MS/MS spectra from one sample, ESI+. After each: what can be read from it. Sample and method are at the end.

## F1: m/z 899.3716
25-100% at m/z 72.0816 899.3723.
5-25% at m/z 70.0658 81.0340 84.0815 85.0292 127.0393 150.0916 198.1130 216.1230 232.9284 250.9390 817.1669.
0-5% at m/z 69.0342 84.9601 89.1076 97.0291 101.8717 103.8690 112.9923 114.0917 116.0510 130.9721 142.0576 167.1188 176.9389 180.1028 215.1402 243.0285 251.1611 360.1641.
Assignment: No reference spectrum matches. No formula scored well. Small ions: 167.1188 C9H15N2O+, 150.0916 C9H12NO+, 127.0393 C6H7O3+, 114.0917 C6H12NO+, 97.0291 C5H5O2+, 89.1076 C4H13N2+, 85.0292 C4H5O2+, 84.0815 C5H10N+, 81.0340 C5H5O+, 70.0658 C4H8N+, 69.0342 C4H5O+. Elutes at 0.6 min.

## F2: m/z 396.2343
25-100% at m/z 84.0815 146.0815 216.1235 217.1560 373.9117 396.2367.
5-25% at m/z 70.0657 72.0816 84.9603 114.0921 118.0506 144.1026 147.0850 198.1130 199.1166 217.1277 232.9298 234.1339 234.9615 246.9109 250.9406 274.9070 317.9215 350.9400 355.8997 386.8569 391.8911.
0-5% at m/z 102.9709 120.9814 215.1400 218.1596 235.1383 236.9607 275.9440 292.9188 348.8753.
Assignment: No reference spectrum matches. No formula scored well. Small ions: 146.0815 C6H12NO3+, 144.1026 C7H14NO2+, 118.0506 C4H8NO3+, 114.0921 C6H12NO+, 84.0815 C5H10N+, 72.0816 C4H10N+, 70.0657 C4H8N+. Elutes at 0.6 min.

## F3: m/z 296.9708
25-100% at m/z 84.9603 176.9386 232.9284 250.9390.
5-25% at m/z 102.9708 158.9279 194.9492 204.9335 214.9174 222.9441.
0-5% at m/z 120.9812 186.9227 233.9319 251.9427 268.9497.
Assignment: Reads as inorganic or metal-containing ion. (p = 0.80). Elutes at 0.6 min.

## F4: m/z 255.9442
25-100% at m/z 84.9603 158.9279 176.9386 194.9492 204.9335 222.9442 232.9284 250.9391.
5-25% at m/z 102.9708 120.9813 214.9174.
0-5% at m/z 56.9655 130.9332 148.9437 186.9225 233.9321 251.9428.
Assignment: Reads as inorganic or metal-containing ion. (p = 0.80). Elutes at 0.6 min.

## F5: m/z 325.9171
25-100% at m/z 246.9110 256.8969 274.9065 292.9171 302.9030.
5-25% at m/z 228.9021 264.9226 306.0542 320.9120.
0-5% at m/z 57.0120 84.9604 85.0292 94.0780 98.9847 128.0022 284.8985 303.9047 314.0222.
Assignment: Reads as inorganic or metal-containing ion. (p = 0.80). Elutes at 0.6 min.

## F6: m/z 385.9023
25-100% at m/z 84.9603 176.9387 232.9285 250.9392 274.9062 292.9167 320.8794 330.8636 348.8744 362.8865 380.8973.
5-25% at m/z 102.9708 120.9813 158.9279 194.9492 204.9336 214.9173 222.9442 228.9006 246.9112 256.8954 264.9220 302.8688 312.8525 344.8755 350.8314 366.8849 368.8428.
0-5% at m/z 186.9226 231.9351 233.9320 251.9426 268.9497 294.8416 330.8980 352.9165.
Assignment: Reads as inorganic or metal-containing ion. (p = 0.80). Elutes at 0.6 min.

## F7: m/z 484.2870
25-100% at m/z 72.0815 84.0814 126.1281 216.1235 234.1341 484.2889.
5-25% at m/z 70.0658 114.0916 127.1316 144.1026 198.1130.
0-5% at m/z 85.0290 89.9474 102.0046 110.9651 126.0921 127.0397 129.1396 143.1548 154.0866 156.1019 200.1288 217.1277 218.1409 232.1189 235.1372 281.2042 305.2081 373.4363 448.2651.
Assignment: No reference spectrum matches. Formula candidates: C20H42N3O10+ (89% of fragment height). Small ions: 144.1026 C7H14NO2+, 143.1548 C8H19N2+, 126.1281 C8H16N+, 114.0916 C6H12NO+, 84.0814 C5H10N+, 72.0815 C4H10N+, 70.0658 C4H8N+. Elutes at 0.5 min.

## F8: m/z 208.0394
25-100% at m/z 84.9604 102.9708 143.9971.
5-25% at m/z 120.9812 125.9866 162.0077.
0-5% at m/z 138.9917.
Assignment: Probably not a sample metabolite as such: calcium adduct ion, CaC7H10N3O2+. (p = 0.80). Elutes at 0.6 min.

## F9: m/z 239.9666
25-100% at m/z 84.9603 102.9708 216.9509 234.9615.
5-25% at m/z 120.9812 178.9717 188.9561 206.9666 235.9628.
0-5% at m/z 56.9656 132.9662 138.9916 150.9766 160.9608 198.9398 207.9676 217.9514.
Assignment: Reads as inorganic or metal-containing ion. (p = 0.80). Elutes at 0.6 min.

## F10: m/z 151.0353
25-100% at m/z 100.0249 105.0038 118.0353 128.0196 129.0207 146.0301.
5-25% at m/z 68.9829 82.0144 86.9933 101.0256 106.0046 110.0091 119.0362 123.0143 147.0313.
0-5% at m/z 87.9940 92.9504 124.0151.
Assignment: Probably not a sample metabolite as such: magnesium adduct ion, MgC5H7N2O2+. (p = 0.79). Elutes at 0.6 min.

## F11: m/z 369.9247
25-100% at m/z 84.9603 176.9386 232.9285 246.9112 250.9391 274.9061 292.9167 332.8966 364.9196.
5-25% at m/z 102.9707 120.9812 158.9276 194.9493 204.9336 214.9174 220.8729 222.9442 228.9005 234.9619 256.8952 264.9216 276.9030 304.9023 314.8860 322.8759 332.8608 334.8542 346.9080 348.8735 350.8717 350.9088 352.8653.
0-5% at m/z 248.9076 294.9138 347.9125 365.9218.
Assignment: Reads as inorganic or metal-containing ion. (p = 0.80). Elutes at 0.6 min.

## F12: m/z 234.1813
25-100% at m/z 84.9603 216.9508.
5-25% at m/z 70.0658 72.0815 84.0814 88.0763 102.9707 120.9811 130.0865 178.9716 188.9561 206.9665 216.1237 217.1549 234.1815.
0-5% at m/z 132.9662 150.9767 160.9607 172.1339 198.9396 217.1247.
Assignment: Ion C10H24N3O3+, likely [M+H]+ of C10H23N3O3; structure open. Some main peaks are unassigned, so the spectrum may be mixed. Elutes at 0.6 min.

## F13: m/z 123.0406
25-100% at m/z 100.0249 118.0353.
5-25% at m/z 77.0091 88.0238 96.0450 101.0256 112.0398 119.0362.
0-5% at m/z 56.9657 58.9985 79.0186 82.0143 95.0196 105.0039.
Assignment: Probably not a sample metabolite as such: magnesium adduct ion, MgC4H7N2O+. (p = 0.89). Elutes at 0.6 min.

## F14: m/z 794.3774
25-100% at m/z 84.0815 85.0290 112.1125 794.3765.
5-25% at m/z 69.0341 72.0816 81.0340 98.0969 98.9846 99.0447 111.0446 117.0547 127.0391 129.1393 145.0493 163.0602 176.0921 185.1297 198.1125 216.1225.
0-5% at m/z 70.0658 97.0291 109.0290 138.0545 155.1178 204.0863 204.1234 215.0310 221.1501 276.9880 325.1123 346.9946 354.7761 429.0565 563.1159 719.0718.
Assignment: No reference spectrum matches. No formula scored well. Small ions: 129.1393 C7H17N2+, 127.0391 C6H7O3+, 117.0547 C5H9O3+, 112.1125 C7H14N+, 111.0446 C6H7O2+, 109.0290 C6H5O2+, 99.0447 C5H7O2+, 98.0969 C6H12N+, 97.0291 C5H5O2+, 85.0290 C4H5O2+, 84.0815 C5H10N+, 81.0340 C5H5O+, 70.0658 C4H8N+, 69.0341 C4H5O+. Elutes at 0.5 min.

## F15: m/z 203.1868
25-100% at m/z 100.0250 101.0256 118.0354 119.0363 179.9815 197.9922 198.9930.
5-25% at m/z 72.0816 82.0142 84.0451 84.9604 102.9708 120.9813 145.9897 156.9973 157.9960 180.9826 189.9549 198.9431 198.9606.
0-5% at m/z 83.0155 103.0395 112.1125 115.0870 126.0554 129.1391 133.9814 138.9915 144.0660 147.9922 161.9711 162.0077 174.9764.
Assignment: Ion formula probably C9H23N4O+. This scan alone may not settle the call. Some main peaks are unassigned, so the spectrum may be mixed. Elutes at 0.6 min.

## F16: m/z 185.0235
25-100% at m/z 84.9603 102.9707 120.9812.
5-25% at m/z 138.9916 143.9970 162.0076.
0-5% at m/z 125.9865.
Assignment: Probably not a sample metabolite as such: calcium adduct ion, CaC5H9N2O3+. (p = 0.93). Elutes at 0.6 min.

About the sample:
Species: Cyrtopodium glutiniferum
Instrument: Q Exactive Plus
Preparation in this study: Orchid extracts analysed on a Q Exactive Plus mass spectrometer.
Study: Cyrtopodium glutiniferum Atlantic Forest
